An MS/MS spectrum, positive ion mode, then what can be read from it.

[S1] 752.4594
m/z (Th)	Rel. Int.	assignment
87.045	0.044	C4H7O2+
89.060	0.176	C4H9O2+
91.058	0.042
95.016	0.039
103.076	1.000	C5H11O2+
104.079	0.062
115.076	0.029
117.091	0.047	C6H13O2+
133.086	0.101	C6H13O3+
147.047	0.080
147.102	0.246	C7H15O3+
148.105	0.026
155.070	0.023
159.102	0.026
191.073	0.029
207.087	0.027
221.084	0.043
239.095	0.233
240.095	0.056
251.112	0.022
282.051	0.026
284.029	0.022
299.062	0.403	C9H15O11+
300.062	0.376
301.059	0.262
302.061	0.035
447.346	0.029
752.451	0.041
Assignment: Ion formula probably C33H70NO17+. The call may need more than this one scan. It comes off at 7.6 min.

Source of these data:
Source: Homo sapiens
Instrument: Q Exactive
Preparation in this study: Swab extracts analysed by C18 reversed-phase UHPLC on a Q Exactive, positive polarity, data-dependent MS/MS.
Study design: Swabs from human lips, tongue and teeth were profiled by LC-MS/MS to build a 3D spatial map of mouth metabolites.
Method: C18 RP-UHPLC, Q Exactive, positive mode
Material: mouth swab
Data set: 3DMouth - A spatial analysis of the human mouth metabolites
